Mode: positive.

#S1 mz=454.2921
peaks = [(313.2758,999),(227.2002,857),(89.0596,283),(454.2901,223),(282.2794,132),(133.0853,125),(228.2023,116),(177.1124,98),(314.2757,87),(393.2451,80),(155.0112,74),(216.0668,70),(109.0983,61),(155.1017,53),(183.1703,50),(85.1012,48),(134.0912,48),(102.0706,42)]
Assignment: Ion C21H45NO7P+, likely [M+H]+ of C21H44NO7P; structure open. A better scan would help confirm this. RT 4.3 min.
Peak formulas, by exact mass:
  85.1012 C6H13+
  89.0596 C4H9O2+
  133.0853 C6H13O3+
  177.1124 C8H17O4+
  227.2002 C14H27O2+
  282.2794 C18H36NO+
  454.2901 C21H45NO7P+ precursor

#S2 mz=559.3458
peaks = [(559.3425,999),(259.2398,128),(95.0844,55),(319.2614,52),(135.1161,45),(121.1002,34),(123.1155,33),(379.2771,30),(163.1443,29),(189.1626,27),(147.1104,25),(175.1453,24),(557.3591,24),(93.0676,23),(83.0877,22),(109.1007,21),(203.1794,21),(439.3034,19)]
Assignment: Low-mass fragments fit 135.1161 C10H15+, 121.1002 C9H13+, 109.1007 C8H13+, 95.0844 C7H11+. RT 4.9 min.

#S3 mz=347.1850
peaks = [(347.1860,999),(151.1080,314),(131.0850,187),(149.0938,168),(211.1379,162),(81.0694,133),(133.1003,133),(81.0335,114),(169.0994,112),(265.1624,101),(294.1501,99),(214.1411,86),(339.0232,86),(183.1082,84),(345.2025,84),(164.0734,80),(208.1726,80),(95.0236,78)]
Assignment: Best ion formula, uncertain: C20H27O5+. RT 2.9 min.

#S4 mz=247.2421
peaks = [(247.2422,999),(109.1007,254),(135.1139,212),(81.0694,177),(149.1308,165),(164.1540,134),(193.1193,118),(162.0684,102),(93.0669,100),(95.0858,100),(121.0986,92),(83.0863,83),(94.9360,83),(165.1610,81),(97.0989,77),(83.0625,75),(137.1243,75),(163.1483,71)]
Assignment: Composition C18H31+; not identified further. RT 5.1 min.

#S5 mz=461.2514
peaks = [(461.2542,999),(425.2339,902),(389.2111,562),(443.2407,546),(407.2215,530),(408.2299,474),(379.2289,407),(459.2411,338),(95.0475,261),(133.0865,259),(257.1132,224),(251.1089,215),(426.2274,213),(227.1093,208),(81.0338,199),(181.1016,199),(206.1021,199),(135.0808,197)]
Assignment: Losses from the precursor: H2O to 443.2407. Low-mass fragments fit 135.0808 C9H11O+, 81.0338 C5H5O+. RT 3.0 min.

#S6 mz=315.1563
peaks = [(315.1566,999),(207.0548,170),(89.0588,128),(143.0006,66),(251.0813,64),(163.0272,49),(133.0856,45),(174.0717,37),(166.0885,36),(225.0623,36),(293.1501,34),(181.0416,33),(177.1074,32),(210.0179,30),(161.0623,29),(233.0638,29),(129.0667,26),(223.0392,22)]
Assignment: Low-mass fragments fit 133.0856 C6H13O3+, 89.0588 C4H9O2+. Possible markers: 133.0856 (polyethylene glycol unit), 89.0588 (polyethylene glycol unit). RT 2.3 min.

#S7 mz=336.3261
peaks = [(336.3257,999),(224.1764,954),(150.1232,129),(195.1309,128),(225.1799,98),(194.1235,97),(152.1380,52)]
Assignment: Best ion formula, uncertain: C22H42NO+. Another ion of the same compound would help confirm this. Some main peaks are unassigned, so the spectrum may be mixed. RT 5.9 min.

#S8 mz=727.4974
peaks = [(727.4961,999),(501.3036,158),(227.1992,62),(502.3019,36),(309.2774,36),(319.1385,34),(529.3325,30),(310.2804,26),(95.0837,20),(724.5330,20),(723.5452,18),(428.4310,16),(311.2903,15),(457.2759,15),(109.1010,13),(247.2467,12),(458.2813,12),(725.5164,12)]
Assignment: Best ion formula, uncertain: C38H72NaO11+. Another ion of the same compound would help confirm this. RT 7.5 min.
Peak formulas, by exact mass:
  109.1010 C8H13+
  227.1992 C14H27O2+
  309.2774 C20H37O2+
  319.1385 C14H23O8+
  727.4961 C38H72NaO11+ precursor

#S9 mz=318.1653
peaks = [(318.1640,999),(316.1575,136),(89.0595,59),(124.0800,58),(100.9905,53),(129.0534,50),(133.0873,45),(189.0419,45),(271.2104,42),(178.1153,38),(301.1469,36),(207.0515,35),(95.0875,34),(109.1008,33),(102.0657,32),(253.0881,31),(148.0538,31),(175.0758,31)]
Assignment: Low-mass fragments fit 109.1008 C8H13+, 102.0657 C3H8N3O+, 89.0595 C4H9O2+. Possible markers: 89.0595 (polyethylene glycol unit). RT 2.3 min.

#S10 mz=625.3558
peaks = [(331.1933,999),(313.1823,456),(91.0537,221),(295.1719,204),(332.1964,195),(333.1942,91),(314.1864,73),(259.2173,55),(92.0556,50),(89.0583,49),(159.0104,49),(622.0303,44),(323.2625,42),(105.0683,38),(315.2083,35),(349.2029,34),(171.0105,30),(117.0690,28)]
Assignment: Best ion formula, uncertain: C34H57O6S2+. RT 3.5 min.
Candidates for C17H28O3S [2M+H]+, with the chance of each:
  4-undecylbenzenesulfonic acid, CCCCCCCCCCCc1ccc(S(=O)(=O)O)cc1: 0.30
  something else: 0.70
Peak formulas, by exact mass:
  91.0537 C7H7+
  159.0104 C6H7O3S+
  295.1719 C17H27O2S+
  313.1823 C17H29O3S+
  331.1933 C17H31O4S+

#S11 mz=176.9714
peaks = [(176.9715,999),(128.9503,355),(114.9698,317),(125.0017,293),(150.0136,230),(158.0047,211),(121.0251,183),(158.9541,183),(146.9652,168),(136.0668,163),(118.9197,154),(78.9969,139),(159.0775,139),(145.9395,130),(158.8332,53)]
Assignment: Ion CH7O6P2+, likely [M+H]+ of CH6O6P2; structure open. RT 1.2 min.

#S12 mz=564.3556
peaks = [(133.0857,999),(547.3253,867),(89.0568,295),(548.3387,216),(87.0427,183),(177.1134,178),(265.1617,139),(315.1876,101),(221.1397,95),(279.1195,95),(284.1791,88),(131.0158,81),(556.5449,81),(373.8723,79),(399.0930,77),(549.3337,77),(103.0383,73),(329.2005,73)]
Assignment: Composition C24H54NO13+; not identified further. A better scan would help confirm this. RT 1.9 min.

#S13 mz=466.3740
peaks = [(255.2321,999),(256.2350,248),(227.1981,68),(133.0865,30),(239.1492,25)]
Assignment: [M+NH4]+ of C24H48O7; a weak lead is CCCCCCCCCCCCCC(=O)OCCOCCOCCOCCOCCO or something close to it. RT 5.3 min.
Candidates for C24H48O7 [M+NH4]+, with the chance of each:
  CCCCCCCCCCCCCC(=O)OCCOCCOCCOCCOCCO: 0.67
  something else: 0.33
Peak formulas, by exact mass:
  255.2321 C16H31O2+

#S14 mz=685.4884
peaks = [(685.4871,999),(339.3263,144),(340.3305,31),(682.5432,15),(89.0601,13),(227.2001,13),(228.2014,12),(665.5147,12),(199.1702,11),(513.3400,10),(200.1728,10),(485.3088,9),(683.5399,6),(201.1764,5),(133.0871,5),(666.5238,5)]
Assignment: [M+Na]+ of C36H70O10; a weak lead is CCCCCCCCCCCC(=O)OCCOCCOCCOCCOCCOCCOCCOC(=O)CCCCCCCCC or something close to it. RT 7.0 min.
Candidates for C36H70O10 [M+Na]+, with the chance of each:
  CCCCCCCCCCCC(=O)OCCOCCOCCOCCOCCOCCOCCOC(=O)CCCCCCCCC: 0.64
  something else: 0.36
Peak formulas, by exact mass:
  227.2001 C14H27O2+
  339.3263 C22H43O2+
  485.3088 C24H46NaO8+
  513.3400 C26H50NaO8+
  685.4871 C36H70NaO10+ precursor

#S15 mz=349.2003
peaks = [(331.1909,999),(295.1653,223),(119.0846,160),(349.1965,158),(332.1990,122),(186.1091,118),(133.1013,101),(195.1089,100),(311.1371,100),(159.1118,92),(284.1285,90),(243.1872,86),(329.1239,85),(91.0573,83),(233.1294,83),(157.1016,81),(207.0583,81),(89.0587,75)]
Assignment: Best ion formula, uncertain: C20H29O5+. RT 2.6 min.
Peak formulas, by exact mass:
  119.0846 C9H11+
  133.1013 C10H13+
  157.1016 C12H13+
  331.1909 C20H27O4+ (loss of H2O)
  332.1990 C20H28O4+•
  349.1965 C20H29O5+ precursor

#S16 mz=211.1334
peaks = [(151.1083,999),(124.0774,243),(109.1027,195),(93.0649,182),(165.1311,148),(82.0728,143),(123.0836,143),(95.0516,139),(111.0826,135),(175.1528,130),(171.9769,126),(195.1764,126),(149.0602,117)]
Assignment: Composition C12H19O3+; not identified further. A better scan would help confirm this. Some main peaks are unassigned, so the spectrum may be mixed. RT 2.9 min.

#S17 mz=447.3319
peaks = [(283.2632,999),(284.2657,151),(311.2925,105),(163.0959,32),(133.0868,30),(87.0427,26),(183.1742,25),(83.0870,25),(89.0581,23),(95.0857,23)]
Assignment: [M+H]+ of C24H46O7; a weak lead is 2-[2-[2-(2-hexadecanoyloxyethoxy)ethoxy]ethoxy]acetic acid, CCCCCCCCCCCCCCCC(=O)OCCOCCOCCOCC(=O)O or something close to it. RT 6.0 min.
Candidates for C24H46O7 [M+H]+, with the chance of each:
  2-[2-[2-(2-hexadecanoyloxyethoxy)ethoxy]ethoxy]acetic acid, CCCCCCCCCCCCCCCC(=O)OCCOCCOCCOCC(=O)O: 0.68
  something else: 0.32
Peak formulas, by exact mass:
  283.2632 C18H35O2+
  311.2925 C20H39O2+

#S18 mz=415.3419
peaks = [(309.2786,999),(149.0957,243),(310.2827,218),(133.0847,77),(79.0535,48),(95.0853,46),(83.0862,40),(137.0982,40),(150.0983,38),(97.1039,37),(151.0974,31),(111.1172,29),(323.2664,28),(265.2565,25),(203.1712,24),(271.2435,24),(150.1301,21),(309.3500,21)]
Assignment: Ion C24H47O5+, likely [M+H]+ of C24H46O5; structure open. RT 6.3 min.
Candidates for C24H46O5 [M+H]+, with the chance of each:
  2-[2-(2-hydroxyethoxy)ethoxy]ethyl (Z)-octadec-9-enoate, CCCCCCCCC=CCCCCCCCC(=O)OCCOCCOCCO: 0.38
  1-(2,3-dihydroxypropoxy)propan-2-yl (Z)-octadec-9-enoate, CCCCCCCCC=CCCCCCCCC(=O)OC(C)COCC(O)CO: 0.05
  [4-hydroxy-2,3-bis(hydroxymethyl)butyl] octadec-9-enoate, CCCCCCCCC=CCCCCCCCC(=O)OCC(CO)C(CO)CO: 0.04
  CCCCCCCCC=CCCCCCCCC(=O)OCCC(CO)(CO)CO: 0.04
  3-(2,3-dihydroxypropoxy)propyl (Z)-octadec-9-enoate, CCCCCCCCC=CCCCCCCCC(=O)OCCCOCC(O)CO: 0.04
  something else: 0.45
Peak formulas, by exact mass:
  79.0535 C6H7+
  83.0862 C6H11+
  95.0853 C7H11+
  149.0957 C10H13O+
  309.2786 C20H37O2+

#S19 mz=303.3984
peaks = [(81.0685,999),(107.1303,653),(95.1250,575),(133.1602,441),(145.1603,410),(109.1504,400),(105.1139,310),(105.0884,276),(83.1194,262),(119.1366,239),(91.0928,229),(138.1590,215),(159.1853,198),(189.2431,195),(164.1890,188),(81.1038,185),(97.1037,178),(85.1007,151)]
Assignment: Low-mass fragments fit 85.1007 C6H13+. RT 5.9 min.

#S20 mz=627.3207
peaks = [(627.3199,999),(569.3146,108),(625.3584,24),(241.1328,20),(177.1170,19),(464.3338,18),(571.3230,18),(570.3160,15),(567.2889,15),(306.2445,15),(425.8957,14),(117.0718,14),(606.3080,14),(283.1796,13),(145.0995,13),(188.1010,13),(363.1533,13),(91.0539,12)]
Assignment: Low-mass fragments fit 91.0539 C7H7+. RT 2.3 min.

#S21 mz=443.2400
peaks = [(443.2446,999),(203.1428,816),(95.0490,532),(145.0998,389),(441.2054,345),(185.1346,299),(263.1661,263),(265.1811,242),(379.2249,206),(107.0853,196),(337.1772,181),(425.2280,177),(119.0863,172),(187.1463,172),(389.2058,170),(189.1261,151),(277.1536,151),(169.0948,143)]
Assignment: Losses from the precursor: H2O to 425.2280, 3 H2O to 389.2058. Low-mass fragments fit 107.0853 C8H11+, 95.0490 C6H7O+. RT 3.2 min.

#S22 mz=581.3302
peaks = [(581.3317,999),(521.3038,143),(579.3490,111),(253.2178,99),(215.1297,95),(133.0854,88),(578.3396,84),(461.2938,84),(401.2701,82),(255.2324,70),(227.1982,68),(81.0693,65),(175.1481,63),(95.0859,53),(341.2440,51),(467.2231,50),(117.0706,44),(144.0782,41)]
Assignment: Low-mass fragments fit 95.0859 C7H11+, 81.0693 C6H9+. RT 4.8 min.

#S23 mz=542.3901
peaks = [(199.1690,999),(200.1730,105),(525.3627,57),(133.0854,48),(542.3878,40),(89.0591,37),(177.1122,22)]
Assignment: [M+NH4]+ of C26H52O10, probably CCCCCCCCCC(=O)OCCOCCOCCOCCOCCOCCOCCOCCO. RT 3.8 min.
Candidates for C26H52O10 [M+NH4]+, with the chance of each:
  CCCCCCCCCC(=O)OCCOCCOCCOCCOCCOCCOCCOCCO: 0.72
  something else: 0.28
Peak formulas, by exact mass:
  133.0854 C6H13O3+ (piece *CCOCCOCCO)
  199.1690 C12H23O2+ (piece *CCOC(=O)CCCCCCCCC)
  525.3627 C26H53O10+ (loss of NH3)
  542.3878 C26H56NO10+ precursor

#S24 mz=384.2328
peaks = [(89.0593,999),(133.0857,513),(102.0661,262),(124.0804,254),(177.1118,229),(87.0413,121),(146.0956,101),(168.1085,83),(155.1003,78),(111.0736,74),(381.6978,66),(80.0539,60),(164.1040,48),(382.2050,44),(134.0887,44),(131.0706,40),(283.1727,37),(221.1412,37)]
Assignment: Low-mass fragments fit 146.0956 C10H12N+, 133.0857 C6H13O3+, 89.0593 C4H9O2+. Possible markers: 133.0857 (polyethylene glycol unit), 89.0593 (polyethylene glycol unit). RT 2.5 min.

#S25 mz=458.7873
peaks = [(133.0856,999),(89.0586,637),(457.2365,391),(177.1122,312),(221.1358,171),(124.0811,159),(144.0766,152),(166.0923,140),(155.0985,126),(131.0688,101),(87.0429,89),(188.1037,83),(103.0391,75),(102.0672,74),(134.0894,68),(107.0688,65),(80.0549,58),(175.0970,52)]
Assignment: Low-mass fragments fit 133.0856 C6H13O3+, 103.0391 C4H7O3+, 89.0586 C4H9O2+, 87.0429 C4H7O2+. Possible markers: 133.0856 (polyethylene glycol unit), 89.0586 (polyethylene glycol unit). RT 2.5 min.

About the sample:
Species: Homo sapiens
Instrument: maXis
This injection: material: feces (swab extract); extract: 90% ethanol-water
Project: AMG Veg 500 09222016
MassIVE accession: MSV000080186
